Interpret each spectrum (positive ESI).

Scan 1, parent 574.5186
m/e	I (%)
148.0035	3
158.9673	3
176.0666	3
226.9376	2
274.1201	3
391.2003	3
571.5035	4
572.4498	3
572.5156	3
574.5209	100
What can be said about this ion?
Composition C35H69NNaO3+; not identified further. This ion alone may not settle the call. Elutes at 9.6 min.

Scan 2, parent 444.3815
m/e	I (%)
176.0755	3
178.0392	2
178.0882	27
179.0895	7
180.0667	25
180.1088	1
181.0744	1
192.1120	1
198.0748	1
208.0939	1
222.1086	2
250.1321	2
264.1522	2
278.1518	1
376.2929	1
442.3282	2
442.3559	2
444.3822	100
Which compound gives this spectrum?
Ion formula probably C29H50NO2+. A better scan would help confirm this. Elutes at 9.8 min.

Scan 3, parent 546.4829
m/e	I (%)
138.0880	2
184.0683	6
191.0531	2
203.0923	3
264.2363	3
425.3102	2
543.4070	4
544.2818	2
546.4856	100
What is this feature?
Ion formula probably C35H64NO3+. A better scan would help confirm this. Elutes at 9.2 min.

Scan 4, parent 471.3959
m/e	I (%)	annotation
138.0878	5
150.0913	2
160.1010	2
187.0881	82	C11H11N2O+
188.0938	18
189.1039	15	C11H13N2O+
190.0834	5
190.1111	2
205.1048	2
428.3710	3
444.3820	17	C29H50NO2+ (HCN lost)
445.3894	4
453.3831	100	C30H49N2O+ (H2O lost)
454.3858	37
455.3957	31
456.4016	7
469.3800	5
471.3933	48	C30H51N2O2+ (precursor)
Identity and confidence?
Ion C30H51N2O2+, likely [M+H]+ of C30H50N2O2; structure open. Elutes at 8.6 min.

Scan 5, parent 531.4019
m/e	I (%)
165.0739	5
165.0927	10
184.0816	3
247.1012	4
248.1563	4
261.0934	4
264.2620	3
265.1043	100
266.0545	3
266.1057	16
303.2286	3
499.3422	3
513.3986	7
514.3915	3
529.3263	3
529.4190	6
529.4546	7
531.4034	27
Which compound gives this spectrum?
Composition C33H55O5+; not identified further. Some main peaks are unassigned, so the spectrum may be mixed. Elutes at 9.1 min.

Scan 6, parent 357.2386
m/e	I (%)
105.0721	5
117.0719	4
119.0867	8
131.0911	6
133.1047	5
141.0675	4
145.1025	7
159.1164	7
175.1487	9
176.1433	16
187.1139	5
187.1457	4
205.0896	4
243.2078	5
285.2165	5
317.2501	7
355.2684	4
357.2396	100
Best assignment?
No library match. Formula: undetermined. Fragments with one fitting formula: 145.1025 C11H13+, 119.0867 C9H11+. Elutes at 6.9 min.

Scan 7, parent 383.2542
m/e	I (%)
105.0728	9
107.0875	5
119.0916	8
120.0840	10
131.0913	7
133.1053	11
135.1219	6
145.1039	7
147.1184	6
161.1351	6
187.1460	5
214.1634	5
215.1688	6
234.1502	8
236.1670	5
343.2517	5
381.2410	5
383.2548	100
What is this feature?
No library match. Formula: undetermined. Fragments with one fitting formula: 107.0875 C8H11+. Elutes at 7.0 min.

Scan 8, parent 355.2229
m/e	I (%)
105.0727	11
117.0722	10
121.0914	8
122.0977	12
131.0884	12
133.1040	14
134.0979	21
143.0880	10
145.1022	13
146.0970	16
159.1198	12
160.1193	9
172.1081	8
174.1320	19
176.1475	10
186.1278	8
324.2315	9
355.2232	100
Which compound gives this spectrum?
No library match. Formula: undetermined. Fragments with one fitting formula: 146.0970 C10H12N+, 145.1022 C11H13+, 122.0977 C8H12N+. Elutes at 6.6 min.

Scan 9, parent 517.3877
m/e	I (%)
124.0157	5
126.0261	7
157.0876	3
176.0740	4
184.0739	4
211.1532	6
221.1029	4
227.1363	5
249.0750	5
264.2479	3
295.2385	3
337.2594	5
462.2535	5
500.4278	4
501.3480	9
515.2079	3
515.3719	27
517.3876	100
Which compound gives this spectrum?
Ion formula probably C30H54NaO5+. A better scan would help confirm this. Elutes at 8.8 min.

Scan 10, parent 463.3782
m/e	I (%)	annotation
137.0635	32
139.0750	41	C8H11O2+
149.0972	19	C10H13O+
151.0784	14
155.0695	11	C8H11O3+
165.0582	29
177.0924	100	C11H13O2+
178.0932	14
179.0698	23	C10H11O3+
193.0932	14
193.1277	12
194.0812	21
213.1308	13
217.1290	15
403.3533	24
417.3607	12
428.3564	12
445.3649	26	C29H49O3+ (H2O lost)
Which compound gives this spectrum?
Ion formula probably C29H51O4+. Elutes at 8.8 min.
Structure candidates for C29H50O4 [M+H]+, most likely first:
- Alpha-Tocospiro A, CC(=O)C1(O)C(C)=C(C)C(=O)C12CCC(C)(CCCC(C)CCCC(C)CCCC(C)C)O2 23%
- CC(=O)C12OC(C)(CCCC(C)CCCC(C)CCCC(C)C)CCC1(O)C(=O)C(C)=C2C 8%
- CC1=C(C)C2(OO)OC(C)(CCCC(C)CCCC(C)CCCC(C)C)CCC2=C(C)C1=O 3%
- not listed 66%

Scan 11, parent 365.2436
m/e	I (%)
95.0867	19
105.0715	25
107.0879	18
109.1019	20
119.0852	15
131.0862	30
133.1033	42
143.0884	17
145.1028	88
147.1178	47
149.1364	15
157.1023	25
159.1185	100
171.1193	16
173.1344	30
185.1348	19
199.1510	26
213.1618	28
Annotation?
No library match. Formula: undetermined. Fragments with one fitting formula: 157.1023 C12H13+, 147.1178 C11H15+, 131.0862 C10H11+, 109.1019 C8H13+, 95.0867 C7H11+. Elutes at 7.8 min.

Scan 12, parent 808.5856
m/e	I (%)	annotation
146.9834	100	C4H4O4P+
164.9943	9	C4H6O5P+
184.0750	35
467.2424	6
601.5248	9	C39H69O4+
603.5257	20
604.5358	11
605.5472	6
623.4981	13	C34H72O7P+
624.4666	6	C32H67NO8P+
624.5032	6
625.5233	51
626.5249	15
749.5136	34	C43H74O8P+ (C3H9N lost)
750.5020	16	C42H73NO8P+ (C4H10 lost)
751.5112	6
806.5746	8
808.5883	35	C46H83NO8P+ (precursor)
What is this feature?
A weak lead: PC 38:5, C46H82NO8P, [M+H]+. A better scan would help confirm this. Elutes at 9.6 min.

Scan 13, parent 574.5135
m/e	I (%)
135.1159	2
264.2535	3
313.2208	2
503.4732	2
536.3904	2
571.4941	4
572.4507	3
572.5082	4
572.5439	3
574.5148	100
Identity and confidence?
Composition C35H69NNaO3+; not identified further. This ion alone may not settle the call. Elutes at 9.6 min.

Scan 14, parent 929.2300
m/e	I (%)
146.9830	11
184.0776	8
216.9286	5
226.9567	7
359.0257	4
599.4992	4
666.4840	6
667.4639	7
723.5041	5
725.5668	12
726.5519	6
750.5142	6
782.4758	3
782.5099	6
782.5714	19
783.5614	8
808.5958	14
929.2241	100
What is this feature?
Likely siloxane background ion. A better scan would help confirm this. Elutes at 9.7 min.

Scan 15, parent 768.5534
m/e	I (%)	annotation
146.9833	62	C4H4O4P+
164.9909	4
184.0737	100	C5H15NO4P+
185.0762	4
341.3029	4
563.5045	15	C36H67O4+
564.5007	8	C35H66NO4+
585.4048	3
585.4837	28
586.4861	10
597.4778	4
627.5351	5	C41H71O4+
709.4791	19	C40H70O8P+ (C3H9N lost)
710.4830	8
758.5819	3
765.5419	8
766.5571	4
768.5571	19	C43H79NO8P+ (precursor)
Identity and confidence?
Ion formula probably C43H79NO8P+. Elutes at 8.5 min.

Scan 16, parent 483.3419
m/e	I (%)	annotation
184.0727	3
201.0999	3
202.1175	3
217.0463	8	C7H9N2O6+
218.0490	4
235.0450	5
236.2393	6	C16H30N+
437.3359	15	C25H45N2O4+ (CH2O2 lost)
438.2723	3
438.3377	3
441.2985	10	C23H41N2O6+ (C3H6 lost)
444.3639	3
467.3993	8
468.3186	22
469.3087	8
480.3708	3
481.2586	17
483.3395	100	C26H47N2O6+ (precursor)
Annotation?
[M+NH4]+ of C26H43NO6; a weak lead is glycocholic acid, CC(CCC(=O)NCC(=O)O)C1CCC2C3C(O)CC4CC(O)CCC4(C)C3CC(O)C12C or something close to it. This ion alone may not settle the call. Elutes at 8.5 min.

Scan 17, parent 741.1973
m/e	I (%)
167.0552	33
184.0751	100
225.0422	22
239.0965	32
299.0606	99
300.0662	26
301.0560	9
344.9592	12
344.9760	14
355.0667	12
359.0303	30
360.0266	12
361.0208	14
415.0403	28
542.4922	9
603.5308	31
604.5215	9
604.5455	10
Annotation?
Likely siloxane background ion. Elutes at 9.0 min.

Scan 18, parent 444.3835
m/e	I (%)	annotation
176.1059	1
178.0370	1
178.0867	40	C10H12NO2+
179.0911	7
192.1101	1
218.1179	1
442.3573	1
444.3820	100	C29H50NO2+ (precursor)
What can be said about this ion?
Ion formula probably C29H50NO2+. A better scan would help confirm this. Elutes at 9.6 min.
Structure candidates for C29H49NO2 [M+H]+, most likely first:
- Cc1c(C)c2c(c(C)c1N=O)CCC(C)(CCCC(C)CCCC(C)CCCC(C)C)O2 30%
- not listed 70%

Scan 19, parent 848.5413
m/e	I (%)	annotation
146.9373	7
146.9835	76
164.9933	10	C2H7NaO5P+
184.0742	100
186.0862	7
263.2317	8
575.5025	23
597.4869	57
598.4951	13
599.4754	10
721.3834	16
721.4709	49
722.4814	23
723.4864	9
780.4330	10
780.5540	82
781.5475	47
782.5546	14
Best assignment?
Ion formula probably C45H80NNaO10P+. This ion alone may not settle the call. Elutes at 8.4 min.

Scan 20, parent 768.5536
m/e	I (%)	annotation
146.9841	59	C4H4O4P+
164.9942	3
184.0749	100
185.0767	4
341.3023	4
563.4962	16
564.5055	6
585.4891	26	C38H65O4+
586.4896	10
597.4792	3
627.5389	5	C41H71O4+
709.4790	18	C40H70O8P+ (C3H9N lost)
710.4797	6
721.4719	6
765.5511	14
766.4743	3
766.5629	10
768.5494	19	C43H79NO8P+ (precursor)
Best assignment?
Ion formula probably C43H79NO8P+. Elutes at 8.5 min.

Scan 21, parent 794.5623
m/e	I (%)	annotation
146.9837	100	C4H4O4P+
164.9944	7	C4H6O5P+
184.0743	65	C5H15NO4P+
542.4880	58
543.4896	26
589.5132	21
590.5237	17	C34H73NO4P+
611.4995	40
612.5037	20
666.4860	61	C38H69NO6P+
667.4850	29	C42H68O4P+
668.4943	8
725.5549	47	C42H78O7P+ (C3H3NO lost)
726.5625	19
727.5654	8
735.4941	24	C42H72O8P+ (C3H9N lost)
736.5048	17
794.5644	31	C45H81NO8P+ (precursor)
Annotation?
Ion C45H81NO8P+, likely [M+H]+ of C45H80NO8P; structure open. A better scan would help confirm this. Elutes at 8.6 min.

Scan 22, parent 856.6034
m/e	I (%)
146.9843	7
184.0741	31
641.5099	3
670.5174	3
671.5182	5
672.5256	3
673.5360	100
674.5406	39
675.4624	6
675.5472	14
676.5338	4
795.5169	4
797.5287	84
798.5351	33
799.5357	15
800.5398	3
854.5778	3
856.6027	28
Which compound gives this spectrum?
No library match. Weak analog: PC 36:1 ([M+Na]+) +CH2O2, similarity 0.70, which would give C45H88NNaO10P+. Formula: undetermined. Elutes at 7.5 min.

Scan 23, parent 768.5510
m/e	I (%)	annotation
146.9833	41	C4H4O4P+
164.9980	2
184.0736	100	C5H15NO4P+
185.0735	2
542.4889	4
563.5025	13
564.5043	3
585.4877	19	C38H65O4+
586.4666	6
586.4950	6
597.4799	2
623.5040	2
627.5211	2
666.4834	4
709.4786	13	C40H70O8P+ (C3H9N lost)
710.4894	5
766.5501	2
768.5508	13	C43H79NO8P+ (precursor)
Best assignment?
Ion formula probably C43H79NO8P+. Elutes at 8.5 min.

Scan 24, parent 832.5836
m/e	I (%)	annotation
125.0016	6
146.9850	51	C4H4O4P+
184.0752	100
185.0788	4
341.3016	8
618.6278	4
627.5284	8
628.5359	6
649.3707	4
649.4004	4
649.5263	43
650.5228	28	C37H74NNaO4P+
651.5014	7
771.5175	4
773.5081	26	C43H75NaO8P+ (C3H9N lost)
774.5229	14
775.4879	5
830.6345	4
Best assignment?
Ion formula probably C46H84NNaO8P+. Elutes at 8.9 min.

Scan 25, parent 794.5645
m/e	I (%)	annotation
146.9841	100	C4H4O4P+
164.9912	10
184.0724	53	C5H15NO4P+
542.4871	27
543.4946	14	C33H68O3P+
577.5050	10
589.5172	22
590.5206	11
599.5021	13
611.4935	40
612.5076	24
666.4849	30	C38H69NO6P+
667.4625	11
725.5576	15	C42H78O7P+ (C3H3NO lost)
735.4971	28	C42H72O8P+ (C3H9N lost)
736.4969	16	C41H71NO8P+ (C4H10 lost)
782.5624	8
794.5669	35	C45H81NO8P+ (precursor)
What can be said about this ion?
Ion C45H81NO8P+, likely [M+H]+ of C45H80NO8P; structure open. Elutes at 9.1 min.

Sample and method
Source given for the study: animalia
Mass spectrometer: maXis
Preparation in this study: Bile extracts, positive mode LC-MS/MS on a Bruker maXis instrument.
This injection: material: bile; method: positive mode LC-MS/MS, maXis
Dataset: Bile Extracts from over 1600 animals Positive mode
Tags: Bile Acids, Animals, Bile Salts
